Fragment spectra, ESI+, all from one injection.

{"spectrum_id": 1, "parent_mz": 313.2742, "MZ": [79.0532, 81.0712, 83.0870, 87.0442, 91.0550, 93.0704, 95.0865, 97.1019, 105.0448, 107.0862, 109.1019, 110.1043, 113.0596, 119.0830, 121.1029, 122.0992, 123.0117, 129.0718, 133.1013, 136.1218, 137.1336, 147.1181, 161.1304, 169.1186, 175.1475, 219.2067, 221.2300, 235.2473, 241.1446, 251.2337, 259.2411, 277.2546, 295.2629, 296.2628, 296.2884, 298.3084], "RelativeIntensity": [10, 37, 24, 19, 13, 19, 29, 18, 6, 9, 12, 6, 10, 12, 30, 7, 6, 6, 19, 9, 6, 20, 18, 6, 8, 13, 8, 11, 6, 8, 38, 38, 100, 17, 16, 9], "label": ["", "", "", "C4H7O2+", "C7H7+", "C7H9+", "C7H11+", "C7H13+", "", "C8H11+", "C8H13+", "", "C6H9O2+", "", "", "", "", "", "C10H13+", "", "C10H17+", "C11H15+", "", "", "", "", "", "", "", "", "", "C19H33O+ (loss of 2 H2O)", "C19H35O2+ (loss of H2O)", "", "", ""]}
C19H37O3+; most likely C19H36O3 as [M+H]+. No structure assigned. Elutes at 6.2 min.

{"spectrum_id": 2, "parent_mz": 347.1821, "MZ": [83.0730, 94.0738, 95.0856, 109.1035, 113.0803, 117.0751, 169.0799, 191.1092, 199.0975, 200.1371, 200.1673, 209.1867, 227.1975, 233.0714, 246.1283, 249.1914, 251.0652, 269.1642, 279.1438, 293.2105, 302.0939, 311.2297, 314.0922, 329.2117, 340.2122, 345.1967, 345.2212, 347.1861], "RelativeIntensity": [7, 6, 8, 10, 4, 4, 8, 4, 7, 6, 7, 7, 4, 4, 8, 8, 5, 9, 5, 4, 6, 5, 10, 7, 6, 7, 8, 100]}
The ion is C18H28NaO5+. Another ion of the same compound would help confirm this. Elutes at 4.0 min.

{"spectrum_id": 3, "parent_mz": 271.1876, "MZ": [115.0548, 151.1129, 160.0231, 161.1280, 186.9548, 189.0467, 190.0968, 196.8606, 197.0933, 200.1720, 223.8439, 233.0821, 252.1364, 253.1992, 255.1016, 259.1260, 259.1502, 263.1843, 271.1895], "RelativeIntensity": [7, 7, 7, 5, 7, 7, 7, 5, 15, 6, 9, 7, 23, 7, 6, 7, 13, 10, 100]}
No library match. No confident formula. Elutes at 4.4 min.

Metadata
Source: Homo sapiens
Mass spectrometer: maXis impact HD
Study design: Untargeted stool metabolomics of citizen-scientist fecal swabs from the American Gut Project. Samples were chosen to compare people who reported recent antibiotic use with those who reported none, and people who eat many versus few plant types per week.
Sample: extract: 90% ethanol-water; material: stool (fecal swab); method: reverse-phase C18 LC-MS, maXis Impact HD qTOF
Data set: American Gut Phase 1 - Metabolomics
